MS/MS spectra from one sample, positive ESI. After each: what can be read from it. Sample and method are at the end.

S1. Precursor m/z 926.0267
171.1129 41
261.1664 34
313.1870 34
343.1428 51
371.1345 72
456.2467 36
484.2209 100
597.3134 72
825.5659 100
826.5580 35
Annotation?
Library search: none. Formula: undetermined. Low-mass fragments fit 171.1129 C8H15N2O2+. RT = 6.0 min

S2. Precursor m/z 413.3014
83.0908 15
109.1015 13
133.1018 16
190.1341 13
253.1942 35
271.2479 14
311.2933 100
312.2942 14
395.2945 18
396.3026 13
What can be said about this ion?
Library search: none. Formula candidates: C22H41N2O5+ (score 0.39, explains 33%). Low-mass fragments fit 109.1015 C8H13+. RT = 8.1 min

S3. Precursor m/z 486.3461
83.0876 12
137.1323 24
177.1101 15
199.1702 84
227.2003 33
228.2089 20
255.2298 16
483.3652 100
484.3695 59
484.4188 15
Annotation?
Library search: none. Formula: undetermined. Low-mass fragments fit 137.1323 C10H17+. RT = 8.3 min

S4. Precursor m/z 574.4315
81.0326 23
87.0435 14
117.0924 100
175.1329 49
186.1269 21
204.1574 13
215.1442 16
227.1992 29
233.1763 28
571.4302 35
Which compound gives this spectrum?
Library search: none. Formula: undetermined. Low-mass fragments fit 87.0435 C4H7O2+. RT = 9.0 min

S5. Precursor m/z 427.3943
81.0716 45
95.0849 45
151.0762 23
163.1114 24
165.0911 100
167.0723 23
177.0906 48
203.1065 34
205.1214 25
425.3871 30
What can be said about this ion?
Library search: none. Formula: undetermined. Low-mass fragments fit 165.0911 C10H13O2+, 163.1114 C11H15O+, 95.0849 C7H11+. RT = 9.2 min

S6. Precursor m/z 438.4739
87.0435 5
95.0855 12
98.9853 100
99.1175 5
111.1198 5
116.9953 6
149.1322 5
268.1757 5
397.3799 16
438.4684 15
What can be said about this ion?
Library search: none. Formula: undetermined. Low-mass fragments fit 149.1322 C11H17+, 95.0855 C7H11+. RT = 10.2 min

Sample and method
Organism or sample type: Homo sapiens
Mass spectrometer: maXis
Study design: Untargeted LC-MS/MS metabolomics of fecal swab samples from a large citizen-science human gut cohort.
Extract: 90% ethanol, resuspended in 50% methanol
Clinical group: unhealthy (not otherwise specified)
Material: feces
Title: AmericanGut3K dataset
Accession: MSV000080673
